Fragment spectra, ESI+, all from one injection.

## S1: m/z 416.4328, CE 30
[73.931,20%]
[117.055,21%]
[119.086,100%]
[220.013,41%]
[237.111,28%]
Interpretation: Low-mass fragments fit 119.086 C9H11+, 117.055 C5H9O3+. Elutes at 3.1 min.

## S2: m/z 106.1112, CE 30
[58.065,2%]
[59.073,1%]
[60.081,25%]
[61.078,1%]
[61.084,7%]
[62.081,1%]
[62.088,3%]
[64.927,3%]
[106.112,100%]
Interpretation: Low-mass fragments fit 60.081 C3H10N+. Elutes at 3.1 min.

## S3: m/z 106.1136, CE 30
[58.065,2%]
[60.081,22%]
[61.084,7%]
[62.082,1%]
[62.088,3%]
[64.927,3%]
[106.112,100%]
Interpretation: Not annotated. Elutes at 3.1 min.

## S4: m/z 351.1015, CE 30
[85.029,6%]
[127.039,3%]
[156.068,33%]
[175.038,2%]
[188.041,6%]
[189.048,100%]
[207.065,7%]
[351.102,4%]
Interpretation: Ion C16H19N2O5S+, likely [M+H]+ of C16H18N2O5S; structure open. Estimated probability 0.74. Elutes at 3.1 min.
Peak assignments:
  85.029 = C4H5O2+
  156.068 = C10H8N2+•
  189.048 = C10H9N2S+
  207.065 = C11H11O4+
  351.102 = precursor

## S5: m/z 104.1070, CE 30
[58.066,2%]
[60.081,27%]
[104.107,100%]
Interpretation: [M]+ of C5H14NO: Choline, C[N+](C)(C)CCO. Class: Organonitrogen compounds. Estimated probability 0.93. Elutes at 3.2 min.
Peak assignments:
  58.066 = C3H8N+ dimethyliminium
  60.081 = C3H10N+ protonated trimethylamine
  104.107 = precursor
Ranked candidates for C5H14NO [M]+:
  93% Choline, C[N+](C)(C)CCO
  7% other

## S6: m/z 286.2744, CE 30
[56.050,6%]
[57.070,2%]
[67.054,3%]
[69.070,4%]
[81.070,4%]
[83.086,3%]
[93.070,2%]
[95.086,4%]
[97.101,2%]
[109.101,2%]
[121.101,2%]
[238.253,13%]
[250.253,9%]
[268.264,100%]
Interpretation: Ion C17H36NO2+, likely [M+H]+ of C17H35NO2; structure open. Estimated probability 0.99. Elutes at 3.2 min.
Peak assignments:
  56.050 = C3H6N+
  95.086 = C7H11+
  238.253 = C16H32N+ (CH4O2 lost)
  250.253 = C17H32N+ (2 H2O lost)
  268.264 = C17H34NO+ (H2O lost)

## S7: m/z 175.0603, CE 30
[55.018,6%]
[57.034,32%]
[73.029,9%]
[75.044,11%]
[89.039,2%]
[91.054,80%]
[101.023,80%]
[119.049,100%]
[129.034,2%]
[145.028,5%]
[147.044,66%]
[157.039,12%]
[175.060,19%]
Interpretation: Composition C7H11O5+; not identified further. Elutes at 3.2 min.

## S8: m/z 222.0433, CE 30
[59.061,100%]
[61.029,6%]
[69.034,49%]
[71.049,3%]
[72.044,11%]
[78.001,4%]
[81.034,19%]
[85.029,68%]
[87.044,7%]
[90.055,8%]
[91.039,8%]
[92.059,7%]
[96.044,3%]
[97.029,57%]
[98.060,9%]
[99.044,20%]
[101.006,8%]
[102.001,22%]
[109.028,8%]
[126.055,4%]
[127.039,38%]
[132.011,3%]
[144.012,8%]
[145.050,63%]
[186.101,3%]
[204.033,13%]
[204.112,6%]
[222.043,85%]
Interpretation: Ion formula probably C7H12NO5S+. Estimated probability 0.77. Elutes at 3.2 min.
Peak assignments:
  61.029 = C2H5O2+
  69.034 = C4H5O+
  72.044 = C3H6NO+
  81.034 = C5H5O+
  85.029 = C4H5O2+
  87.044 = C4H7O2+
  90.055 = C3H8NO2+
  91.039 = C3H7O3+
  97.029 = C5H5O2+
  98.060 = C5H8NO+
  99.044 = C5H7O2+
  101.006 = C4H5OS+
  102.001 = C3H4NOS+
  109.028 = C6H5O2+
  127.039 = C6H7O3+ (CH5NO2S lost)
  144.012 = C5H6NO2S+ (C2H6O3 lost)
  145.050 = C6H9O4+ (CH3NOS lost)
  204.033 = C7H10NO4S+ (H2O lost)
  222.043 = precursor

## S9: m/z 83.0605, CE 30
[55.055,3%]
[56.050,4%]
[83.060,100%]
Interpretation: Ion C4H7N2+, likely [M+H]+ of C4H6N2; structure open. Estimated probability 0.93. Elutes at 3.3 min.
Peak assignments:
  56.050 = C3H6N+ (HCN lost)
  83.060 = precursor
Ranked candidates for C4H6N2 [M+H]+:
  9% Fomepizole, Cc1cn[nH]c1
  5% 4-methylimidazole, Cc1cnc[nH]1
  4% N-methylpyrazole, Cn1cccn1
  3% 5-methyl-1H-pyrazole, Cc1ccn[nH]1
  3% 1-Methylimidazole, Cn1ccnc1
  76% other

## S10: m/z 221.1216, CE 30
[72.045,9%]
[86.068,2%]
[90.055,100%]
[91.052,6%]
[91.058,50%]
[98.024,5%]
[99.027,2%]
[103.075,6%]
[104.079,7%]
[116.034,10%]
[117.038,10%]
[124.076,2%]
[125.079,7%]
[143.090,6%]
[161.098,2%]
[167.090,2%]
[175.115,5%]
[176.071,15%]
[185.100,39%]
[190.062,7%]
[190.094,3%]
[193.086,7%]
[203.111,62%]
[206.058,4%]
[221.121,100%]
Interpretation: Composition C9H18NO5+; not identified further. The selected precursor is its M+1 isotope peak. Elutes at 3.4 min.

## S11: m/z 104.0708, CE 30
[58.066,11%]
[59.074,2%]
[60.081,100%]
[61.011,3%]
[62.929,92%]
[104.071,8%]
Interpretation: Ion C4H10NO2+, likely [M+H]+ of C4H9NO2; structure open. Estimated probability 0.86. Elutes at 3.5 min.
Peak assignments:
  58.066 = C3H8N+ (CH2O2 lost)
  60.081 = C3H10N+ (CO2 lost)
  104.071 = precursor
Ranked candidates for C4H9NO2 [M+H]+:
  23% N-Ethylglycine, CCNCC(=O)O
  11% 2-aminobutyric acid, CCC(N)C(=O)O
  6% Dimethylglycine, CN(C)CC(=O)O
  4% Methyl L-alaninate, COC(=O)C(C)N
  56% other

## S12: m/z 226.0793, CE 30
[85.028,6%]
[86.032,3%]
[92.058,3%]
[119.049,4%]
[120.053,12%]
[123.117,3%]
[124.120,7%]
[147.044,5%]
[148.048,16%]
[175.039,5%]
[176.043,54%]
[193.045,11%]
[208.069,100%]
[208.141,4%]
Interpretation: Composition C11H13O5+; not identified further. The selected precursor is its M+1 isotope peak. Elutes at 3.6 min.

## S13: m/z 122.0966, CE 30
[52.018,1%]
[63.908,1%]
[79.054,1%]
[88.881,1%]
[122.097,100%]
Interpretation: Ion C8H12N+, likely [M+H]+ of C8H11N; structure open. Estimated probability 0.78. Elutes at 3.7 min.
Peak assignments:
  52.018 = C3H2N+ (C5H10 lost)
  79.054 = C6H7+ (C2H5N lost)
  122.097 = precursor
Ranked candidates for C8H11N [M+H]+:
  30% 2,6-Xylidine, Cc1cccc(C)c1N
  70% other

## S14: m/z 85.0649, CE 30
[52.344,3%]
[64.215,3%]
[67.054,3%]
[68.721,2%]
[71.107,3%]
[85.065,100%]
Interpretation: Composition C5H9O+; not identified further. This scan alone may not settle the call. Elutes at 3.8 min.

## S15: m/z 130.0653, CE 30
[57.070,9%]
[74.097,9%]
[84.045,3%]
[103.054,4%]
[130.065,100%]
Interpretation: Ion formula probably C9H8N+. The spectrum may be mixed. Elutes at 3.9 min.

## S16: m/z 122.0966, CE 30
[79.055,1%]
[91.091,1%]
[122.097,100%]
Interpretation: Composition C8H12N+; not identified further. This scan alone may not settle the call. Estimated probability 0.97. Elutes at 3.9 min.
Peak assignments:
  79.055 = C6H7+ (C2H5N lost)
  122.097 = precursor

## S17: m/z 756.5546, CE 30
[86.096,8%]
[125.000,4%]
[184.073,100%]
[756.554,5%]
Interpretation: Ion C42H79NO8P+, likely [M+H]+ of C42H78NO8P; structure open. Class: Glycerophospholipids. Estimated probability 0.93. Elutes at 4.0 min.
Peak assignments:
  86.096 = C5H12N+
  184.073 = C5H15NO4P+
  756.554 = precursor

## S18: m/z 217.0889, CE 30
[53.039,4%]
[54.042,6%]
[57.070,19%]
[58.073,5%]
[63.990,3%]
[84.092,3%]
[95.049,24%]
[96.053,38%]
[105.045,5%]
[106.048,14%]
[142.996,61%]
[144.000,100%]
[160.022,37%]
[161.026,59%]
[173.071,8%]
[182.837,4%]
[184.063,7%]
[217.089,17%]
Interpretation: Likely magnesium adduct ion: MgC4H16N3O4Na+. Estimated probability 0.55. Elutes at 4.0 min.

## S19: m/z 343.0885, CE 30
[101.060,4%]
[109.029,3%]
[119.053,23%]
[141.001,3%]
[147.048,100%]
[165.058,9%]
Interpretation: Ranked ion formulas (unconfirmed): C12H23O7S2+, score 0.58. If right, neutral C12H22O7S2, [M+H]+. If C12H23O7S2+: fragment formulas: 165.058 C6H13O3S+, 147.048 C6H11O2S+, 119.053 C5H11OS+. Elutes at 4.0 min.

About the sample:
Species: Arabidopsis thaliana
Mass spectrometer: Thermo Q Exactive HF hybrid Orbitrap
Material: plant tissue
Method: HILIC amide, positive mode
Study: Arabidopsis Nit1 knockout metabolomics
